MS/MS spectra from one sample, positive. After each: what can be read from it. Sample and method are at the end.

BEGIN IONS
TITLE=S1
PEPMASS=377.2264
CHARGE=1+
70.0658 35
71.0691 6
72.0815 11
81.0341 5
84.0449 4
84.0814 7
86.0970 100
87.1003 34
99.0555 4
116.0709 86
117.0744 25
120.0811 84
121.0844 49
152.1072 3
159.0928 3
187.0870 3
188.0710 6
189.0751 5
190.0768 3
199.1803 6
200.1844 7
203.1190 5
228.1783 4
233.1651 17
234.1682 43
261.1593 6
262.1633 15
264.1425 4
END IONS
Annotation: Tentatively Leu-Phe-Pro, CC(C)CC(N)C(=O)NC(Cc1ccccc1)C(=O)N1CCCC1C(=O)O or a related isomer (C20H29N3O4, [M+H]+). The selected precursor is its M+1 isotope peak. (p = 0.51). Retention 8.0 min.

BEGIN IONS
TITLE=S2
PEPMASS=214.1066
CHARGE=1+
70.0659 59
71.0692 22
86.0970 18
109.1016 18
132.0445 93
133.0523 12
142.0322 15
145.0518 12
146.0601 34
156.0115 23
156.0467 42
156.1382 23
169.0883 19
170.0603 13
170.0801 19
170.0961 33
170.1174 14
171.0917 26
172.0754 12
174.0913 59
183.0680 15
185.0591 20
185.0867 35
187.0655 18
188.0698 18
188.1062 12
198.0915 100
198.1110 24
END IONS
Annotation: Precursor loses CO2 to 170.1174. By mass alone: 170.1174 C9H16NO2+, 109.1016 C8H13+, 86.0970 C5H12N+. Retention 8.1 min.

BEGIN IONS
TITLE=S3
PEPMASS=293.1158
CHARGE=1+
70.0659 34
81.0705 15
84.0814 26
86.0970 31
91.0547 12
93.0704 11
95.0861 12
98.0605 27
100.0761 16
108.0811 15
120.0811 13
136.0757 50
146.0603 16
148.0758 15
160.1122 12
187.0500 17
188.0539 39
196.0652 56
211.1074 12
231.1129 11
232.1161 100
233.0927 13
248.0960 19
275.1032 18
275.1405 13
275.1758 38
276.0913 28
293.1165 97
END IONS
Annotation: By mass alone: 160.1122 C11H14N+, 136.0757 C8H10NO+, 120.0811 C8H10N+, 108.0811 C7H10N+, 100.0761 C5H10NO+, 98.0605 C5H8NO+, 95.0861 C7H11+, 93.0704 C7H9+, 91.0547 C7H7+, 86.0970 C5H12N+, 84.0814 C5H10N+, 81.0705 C6H9+. Retention 8.1 min.

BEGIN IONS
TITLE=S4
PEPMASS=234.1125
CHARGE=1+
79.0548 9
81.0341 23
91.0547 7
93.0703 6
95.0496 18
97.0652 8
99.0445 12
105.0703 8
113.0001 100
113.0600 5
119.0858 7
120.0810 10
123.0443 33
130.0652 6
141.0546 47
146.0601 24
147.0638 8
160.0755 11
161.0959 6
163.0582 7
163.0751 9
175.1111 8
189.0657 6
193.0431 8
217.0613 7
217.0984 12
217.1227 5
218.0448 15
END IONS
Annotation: Best ion formula, uncertain: C13H16NO3+. (p = 0.65). Retention 8.1 min.
Peak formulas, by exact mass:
175.1111 = C12H15O+ (CHNO2 lost)
163.0751 = C10H11O2+ (C3H5NO lost)
161.0959 = C11H13O+ (C2H3NO2 lost)
160.0755 = C10H10NO+ (C3H6O2 lost)
146.0601 = C9H8NO+ (C4H8O2 lost)
141.0546 = C7H9O3+ (C6H7N lost)
130.0652 = C9H8N+ (C4H8O3 lost)
123.0443 = C7H7O2+ (C6H9NO lost)
120.0810 = C8H10N+ (C5H6O3 lost)
119.0858 = C9H11+ (C4H5NO3 lost)
113.0600 = C6H9O2+ (C7H7NO lost)
105.0703 = C8H9+ (C5H7NO3 lost)
99.0445 = C5H7O2+ (C8H9NO lost)
97.0652 = C6H9O+ (C7H7NO2 lost)
95.0496 = C6H7O+ (C7H9NO2 lost)
93.0703 = C7H9+ (C6H7NO3 lost)
91.0547 = C7H7+ (C6H9NO3 lost)
81.0341 = C5H5O+ (C8H11NO2 lost)
79.0548 = C6H7+ (C7H9NO3 lost)

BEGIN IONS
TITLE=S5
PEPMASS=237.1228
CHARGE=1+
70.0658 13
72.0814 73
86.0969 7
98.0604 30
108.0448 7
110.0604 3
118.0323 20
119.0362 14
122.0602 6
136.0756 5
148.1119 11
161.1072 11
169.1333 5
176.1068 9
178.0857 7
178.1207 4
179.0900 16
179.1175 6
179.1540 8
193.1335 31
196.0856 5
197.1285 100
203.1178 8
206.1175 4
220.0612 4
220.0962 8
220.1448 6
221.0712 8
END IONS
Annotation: Precursor loses CO2 to 193.1335. By mass alone: 161.1072 C10H13N2+, 148.1119 C10H14N+, 122.0602 C7H8NO+, 108.0448 C6H6NO+, 98.0604 C5H8NO+, 86.0969 C5H12N+, 72.0814 C4H10N+. Retention 8.1 min.

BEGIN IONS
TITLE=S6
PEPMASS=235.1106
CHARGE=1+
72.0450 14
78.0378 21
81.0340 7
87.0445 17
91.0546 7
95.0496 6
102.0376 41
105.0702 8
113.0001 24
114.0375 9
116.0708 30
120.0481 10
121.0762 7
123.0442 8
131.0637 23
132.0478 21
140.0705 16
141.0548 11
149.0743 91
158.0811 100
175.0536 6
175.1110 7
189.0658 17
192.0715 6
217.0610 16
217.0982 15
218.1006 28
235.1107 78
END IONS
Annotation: Likely formula C9H18N2O3S ([M+H]+, ion C9H19N2O3S+). (p = 0.90). Retention 8.2 min.
Chance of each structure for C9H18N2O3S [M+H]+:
CC(O)CC(=O)NCCC(=O)NCCS (in silico), p=0.13
not listed, p=0.87
Peak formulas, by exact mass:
235.1107 = C9H19N2O3S+ precursor
175.0536 = C6H11N2O2S+ (C3H8O lost)
158.0811 = C7H12NO3+ (C2H7NS lost)
149.0743 = C5H13N2OS+ (C4H6O2 lost)
141.0548 = C7H9O3+ (C2H10N2S lost)
140.0705 = C7H10NO2+ (C2H9NOS lost)
132.0478 = C5H10NOS+ (C4H9NO2 lost)
131.0637 = C5H11N2S+ (C4H8O3 lost)
123.0442 = C7H7O2+ (C2H12N2OS lost)
121.0762 = C7H9N2+ (C2H10O3S lost)
120.0481 = C4H10NOS+ (C5H9NO2 lost)
116.0708 = C5H10NO2+ (C4H9NOS lost)
114.0375 = C5H8NS+ (C4H11NO3 lost)
105.0702 = C8H9+ (CH10N2O3S lost)
102.0376 = C4H8NS+ (C5H11NO3 lost)
95.0496 = C6H7O+ (C3H12N2O2S lost)
91.0546 = C7H7+ (C2H12N2O3S lost)
87.0445 = C4H7O2+ (C5H12N2OS lost)
81.0340 = C5H5O+ (C4H14N2O2S lost)
78.0378 = C2H8NS+ (C7H11NO3 lost)
72.0450 = C3H6NO+ (C6H13NO2S lost)

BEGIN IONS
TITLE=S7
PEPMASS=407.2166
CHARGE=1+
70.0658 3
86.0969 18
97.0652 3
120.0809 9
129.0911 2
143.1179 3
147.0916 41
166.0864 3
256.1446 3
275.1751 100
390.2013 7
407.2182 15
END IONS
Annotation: Best ion formula, uncertain: C21H31N2O6+. (p = 0.51). Retention 8.2 min.
Peak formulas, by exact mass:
407.2182 = C21H31N2O6+ precursor
275.1751 = C16H23N2O2+ (C5H8O4 lost)
147.0916 = C9H11N2+
120.0809 = C8H10N+
86.0969 = C5H12N+

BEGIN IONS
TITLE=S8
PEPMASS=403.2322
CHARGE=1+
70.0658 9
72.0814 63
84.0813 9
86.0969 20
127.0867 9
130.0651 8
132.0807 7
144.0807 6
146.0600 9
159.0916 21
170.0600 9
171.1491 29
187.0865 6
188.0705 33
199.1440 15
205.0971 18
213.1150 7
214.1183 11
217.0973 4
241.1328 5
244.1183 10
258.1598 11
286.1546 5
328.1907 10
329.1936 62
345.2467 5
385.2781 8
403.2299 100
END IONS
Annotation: By mass alone: 171.1491 C9H19N2O+, 159.0916 C10H11N2+, 144.0807 C10H10N+, 132.0807 C9H10N+, 130.0651 C9H8N+, 127.0867 C6H11N2O+, 86.0969 C5H12N+, 84.0813 C5H10N+, 72.0814 C4H10N+, 70.0658 C4H8N+. Retention 8.2 min.

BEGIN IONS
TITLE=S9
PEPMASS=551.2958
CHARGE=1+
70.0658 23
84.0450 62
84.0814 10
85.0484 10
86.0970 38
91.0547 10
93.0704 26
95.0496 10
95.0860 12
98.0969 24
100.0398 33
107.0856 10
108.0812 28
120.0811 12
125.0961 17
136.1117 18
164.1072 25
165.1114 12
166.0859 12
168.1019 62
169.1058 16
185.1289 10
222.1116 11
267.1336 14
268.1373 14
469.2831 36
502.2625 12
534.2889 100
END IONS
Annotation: By mass alone: 164.1072 C10H14NO+, 136.1117 C9H14N+, 125.0961 C8H13O+, 120.0811 C8H10N+, 108.0812 C7H10N+, 107.0856 C8H11+, 100.0398 C4H6NO2+, 98.0969 C6H12N+, 95.0860 C7H11+, 95.0496 C6H7O+, 93.0704 C7H9+, 91.0547 C7H7+, 86.0970 C5H12N+, 84.0814 C5H10N+, 84.0450 C4H6NO+. Retention 8.3 min.

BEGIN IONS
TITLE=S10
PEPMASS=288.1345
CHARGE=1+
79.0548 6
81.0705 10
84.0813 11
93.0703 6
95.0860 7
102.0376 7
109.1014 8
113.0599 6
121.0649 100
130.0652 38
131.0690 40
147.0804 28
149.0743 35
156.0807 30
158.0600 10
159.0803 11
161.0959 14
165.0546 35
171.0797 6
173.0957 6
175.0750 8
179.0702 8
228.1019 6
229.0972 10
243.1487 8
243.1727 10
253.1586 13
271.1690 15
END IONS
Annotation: Best ion formula, uncertain: C15H18N3O3+. (p = 0.55). Retention 8.4 min.
Peak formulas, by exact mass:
229.0972 = C13H13N2O2+ (C2H5NO lost)
228.1019 = C14H14NO2+ (CH4N2O lost)
179.0702 = C10H11O3+ (C5H7N3 lost)
175.0750 = C11H11O2+ (C4H7N3O lost)
173.0957 = C12H13O+ (C3H5N3O2 lost)
171.0797 = C12H11O+ (C3H7N3O2 lost)
165.0546 = C9H9O3+ (C6H9N3 lost)
161.0959 = C11H13O+ (C4H5N3O2 lost)
159.0803 = C11H11O+ (C4H7N3O2 lost)
158.0600 = C10H8NO+ (C5H10N2O2 lost)
156.0807 = C11H10N+ (C4H8N2O3 lost)
147.0804 = C10H11O+ (C5H7N3O2 lost)
130.0652 = C9H8N+ (C6H10N2O3 lost)
121.0649 = C8H9O+ (C7H9N3O2 lost)
113.0599 = C6H9O2+ (C9H9N3O lost)
109.1014 = C8H13+ (C7H5N3O3 lost)
95.0860 = C7H11+ (C8H7N3O3 lost)
93.0703 = C7H9+ (C8H9N3O3 lost)
84.0813 = C5H10N+
81.0705 = C6H9+
79.0548 = C6H7+

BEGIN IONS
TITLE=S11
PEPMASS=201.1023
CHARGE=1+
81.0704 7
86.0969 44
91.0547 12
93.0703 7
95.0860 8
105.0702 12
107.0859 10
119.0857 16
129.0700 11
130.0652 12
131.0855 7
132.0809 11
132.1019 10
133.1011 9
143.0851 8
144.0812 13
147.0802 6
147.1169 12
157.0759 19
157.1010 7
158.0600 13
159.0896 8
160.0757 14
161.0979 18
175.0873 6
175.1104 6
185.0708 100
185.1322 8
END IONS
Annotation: Likely formula C12H12N2O ([M+H]+, ion C12H13N2O+). (p = 0.86). Retention 8.4 min.
Chance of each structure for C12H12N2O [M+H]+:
Harmalol, CC1=NCCc2c1[nH]c1cc(O)ccc21, p=0.26
2-methyl-4,5-dihydrobenzo[e][1,3]benzoxazol-7-amine, Cc1nc2c(o1)CCc1cc(N)ccc1-2, p=0.03
not listed, p=0.71
Peak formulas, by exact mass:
185.0708 = C11H9N2O+ (CH4 lost)
175.0873 = C10H11N2O+ (C2H2 lost)
160.0757 = C10H10NO+ (C2H3N lost)
158.0600 = C10H8NO+ (C2H5N lost)
157.0759 = C10H9N2+ (C2H4O lost)
147.0802 = C10H11O+ (C2H2N2 lost)
144.0812 = C10H10N+ (C2H3NO lost)
143.0851 = C11H11+ (CH2N2O lost)
133.1011 = C10H13+ (C2N2O lost)
132.0809 = C9H10N+ (C3H3NO lost)
131.0855 = C10H11+ (C2H2N2O lost)
130.0652 = C9H8N+ (C3H5NO lost)
129.0700 = C10H9+ (C2H4N2O lost)
119.0857 = C9H11+ (C3H2N2O lost)
107.0859 = C8H11+ (C4H2N2O lost)
105.0702 = C8H9+ (C4H4N2O lost)
93.0703 = C7H9+ (C5H4N2O lost)
91.0547 = C7H7+ (C5H6N2O lost)
81.0704 = C6H9+ (C6H4N2O lost)

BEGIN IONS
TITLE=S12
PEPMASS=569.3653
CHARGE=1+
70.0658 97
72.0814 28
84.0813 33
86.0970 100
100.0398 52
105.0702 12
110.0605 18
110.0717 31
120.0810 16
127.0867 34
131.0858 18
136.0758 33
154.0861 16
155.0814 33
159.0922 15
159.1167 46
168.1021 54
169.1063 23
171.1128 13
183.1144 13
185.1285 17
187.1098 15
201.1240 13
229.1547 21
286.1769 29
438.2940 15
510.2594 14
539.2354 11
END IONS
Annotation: Best ion formula, uncertain: C27H49N6O7+. (p = 0.59). Retention 8.4 min.
Peak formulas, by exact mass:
438.2940 = C18H40N5O7+ (C9H9N lost)
286.1769 = C13H24N3O4+
229.1547 = C11H21N2O3+
201.1240 = C9H17N2O3+
187.1098 = C11H13N3+•
185.1285 = C9H17N2O2+
171.1128 = C8H15N2O2+
168.1021 = C9H14NO2+
159.1167 = C12H15+
159.0922 = C10H11N2+
155.0814 = C7H11N2O2+
154.0861 = C8H12NO2+
136.0758 = C8H10NO+
131.0858 = C10H11+
127.0867 = C6H11N2O+
120.0810 = C8H10N+
110.0717 = C5H8N3+
110.0605 = C6H8NO+
105.0702 = C8H9+
100.0398 = C4H6NO2+
86.0970 = C5H12N+
84.0813 = C5H10N+
72.0814 = C4H10N+
70.0658 = C4H8N+

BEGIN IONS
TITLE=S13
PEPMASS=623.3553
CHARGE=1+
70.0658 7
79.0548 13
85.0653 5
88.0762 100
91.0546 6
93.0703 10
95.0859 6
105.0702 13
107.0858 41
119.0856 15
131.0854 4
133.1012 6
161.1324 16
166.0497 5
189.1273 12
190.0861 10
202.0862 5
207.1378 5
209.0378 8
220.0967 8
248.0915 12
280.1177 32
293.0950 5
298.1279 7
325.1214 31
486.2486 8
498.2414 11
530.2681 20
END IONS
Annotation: By mass alone: 161.1324 C12H17+, 133.1012 C10H13+, 119.0856 C9H11+, 107.0858 C8H11+, 105.0702 C8H9+, 95.0859 C7H11+, 93.0703 C7H9+, 91.0546 C7H7+, 88.0762 C4H10NO+, 85.0653 C5H9O+, 79.0548 C6H7+. Retention 8.4 min.

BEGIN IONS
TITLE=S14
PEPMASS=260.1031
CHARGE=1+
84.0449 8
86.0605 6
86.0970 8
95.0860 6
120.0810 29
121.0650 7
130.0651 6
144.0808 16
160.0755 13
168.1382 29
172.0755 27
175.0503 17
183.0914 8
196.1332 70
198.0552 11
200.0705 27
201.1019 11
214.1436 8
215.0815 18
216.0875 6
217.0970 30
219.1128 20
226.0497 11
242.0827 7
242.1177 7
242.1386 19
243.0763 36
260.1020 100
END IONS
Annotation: Best ion formula, uncertain: C13H14N3O3+. (p = 0.58). Retention 8.4 min.
Chance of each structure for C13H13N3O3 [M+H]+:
CN(C)c1ccc(C=C2C(=O)NC(=O)N=C2O)cc1, p=0.38
not listed, p=0.62
Peak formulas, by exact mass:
260.1020 = C13H14N3O3+ precursor
243.0763 = C13H11N2O3+ (NH3 lost)
217.0970 = C12H13N2O2+ (HNCO lost)
215.0815 = C12H11N2O2+ (CH3NO lost)
201.1019 = C12H13N2O+ (CHNO2 lost)
200.0705 = C12H10NO2+ (CH4N2O lost)
198.0552 = C12H8NO2+ (CH6N2O lost)
183.0914 = C12H11N2+ (CH3NO3 lost)
175.0503 = C9H7N2O2+ (C4H7NO lost)
172.0755 = C11H10NO+ (C2H4N2O2 lost)
160.0755 = C10H10NO+ (C3H4N2O2 lost)
144.0808 = C10H10N+ (C3H4N2O3 lost)
130.0651 = C9H8N+ (C4H6N2O3 lost)
121.0650 = C8H9O+ (C5H5N3O2 lost)
120.0810 = C8H10N+ (C5H4N2O3 lost)
95.0860 = C7H11+ (C6H3N3O3 lost)
86.0605 = C4H8NO+ (C9H6N2O2 lost)
84.0449 = C4H6NO+ (C9H8N2O2 lost)

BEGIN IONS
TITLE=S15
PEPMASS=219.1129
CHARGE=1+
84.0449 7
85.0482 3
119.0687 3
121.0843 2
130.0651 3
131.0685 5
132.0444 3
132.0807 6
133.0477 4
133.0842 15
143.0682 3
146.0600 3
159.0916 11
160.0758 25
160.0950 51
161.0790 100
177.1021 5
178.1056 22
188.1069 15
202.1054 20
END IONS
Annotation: Likely formula C12H14N2O2 ([M+H]+, ion C12H15N2O2+). Much of the strong signal is not assigned to this ion. Retention 8.5 min.

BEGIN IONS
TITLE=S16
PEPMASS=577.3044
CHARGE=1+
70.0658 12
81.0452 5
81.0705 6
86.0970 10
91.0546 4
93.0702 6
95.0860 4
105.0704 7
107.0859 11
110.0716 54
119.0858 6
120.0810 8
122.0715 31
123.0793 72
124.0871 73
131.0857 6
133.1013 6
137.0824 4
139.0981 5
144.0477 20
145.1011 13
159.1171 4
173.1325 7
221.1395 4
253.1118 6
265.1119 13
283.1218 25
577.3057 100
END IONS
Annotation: By mass alone: 173.1325 C13H17+, 159.1171 C12H15+, 145.1011 C11H13+, 139.0981 C6H11N4+, 137.0824 C6H9N4+, 133.1013 C10H13+, 131.0857 C10H11+, 124.0871 C6H10N3+, 122.0715 C6H8N3+, 120.0810 C8H10N+, 119.0858 C9H11+, 110.0716 C5H8N3+, 107.0859 C8H11+, 105.0704 C8H9+, 95.0860 C7H11+, 93.0702 C7H9+, 91.0546 C7H7+, 86.0970 C5H12N+, 81.0705 C6H9+, 81.0452 C4H5N2+. Retention 8.5 min.

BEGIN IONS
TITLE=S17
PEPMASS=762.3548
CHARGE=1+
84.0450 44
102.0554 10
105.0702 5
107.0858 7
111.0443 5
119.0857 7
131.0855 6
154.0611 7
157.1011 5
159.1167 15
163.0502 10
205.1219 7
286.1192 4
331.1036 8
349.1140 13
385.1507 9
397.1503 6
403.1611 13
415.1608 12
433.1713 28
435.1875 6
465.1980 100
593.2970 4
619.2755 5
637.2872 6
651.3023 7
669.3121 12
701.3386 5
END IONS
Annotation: By mass alone: 159.1167 C12H15+, 154.0611 C6H8N3O2+, 131.0855 C10H11+, 119.0857 C9H11+, 111.0443 C6H7O2+, 107.0858 C8H11+, 102.0554 C4H8NO2+, 84.0450 C4H6NO+. Retention 8.5 min.

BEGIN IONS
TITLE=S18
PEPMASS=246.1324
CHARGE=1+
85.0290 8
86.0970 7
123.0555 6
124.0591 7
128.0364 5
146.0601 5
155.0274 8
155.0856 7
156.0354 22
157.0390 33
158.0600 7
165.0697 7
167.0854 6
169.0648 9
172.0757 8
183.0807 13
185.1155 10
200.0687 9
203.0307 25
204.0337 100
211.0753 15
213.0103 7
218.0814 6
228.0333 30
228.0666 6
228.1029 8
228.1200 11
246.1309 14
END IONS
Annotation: By mass alone: 155.0856 C12H11+, 123.0555 C6H7N2O+, 86.0970 C5H12N+, 85.0290 C4H5O2+. Retention 8.5 min.

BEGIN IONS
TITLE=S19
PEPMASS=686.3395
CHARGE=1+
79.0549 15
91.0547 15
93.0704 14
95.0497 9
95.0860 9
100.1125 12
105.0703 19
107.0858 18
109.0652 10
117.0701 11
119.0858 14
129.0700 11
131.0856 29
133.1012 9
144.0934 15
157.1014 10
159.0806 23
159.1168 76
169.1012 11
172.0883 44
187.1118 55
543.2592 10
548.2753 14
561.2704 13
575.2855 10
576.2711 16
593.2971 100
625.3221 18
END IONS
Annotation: By mass alone: 169.1012 C13H13+, 159.1168 C12H15+, 157.1014 C12H13+, 133.1012 C10H13+, 131.0856 C10H11+, 129.0700 C10H9+, 119.0858 C9H11+, 117.0701 C9H9+, 109.0652 C7H9O+, 107.0858 C8H11+, 105.0703 C8H9+, 100.1125 C6H14N+, 95.0860 C7H11+, 95.0497 C6H7O+, 93.0704 C7H9+, 91.0547 C7H7+. Retention 8.6 min.

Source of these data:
Study organism: Streptomyces
Instrument: Q Exactive
This injection: extract: methanol; medium: MYM; genotype: wild type
Title: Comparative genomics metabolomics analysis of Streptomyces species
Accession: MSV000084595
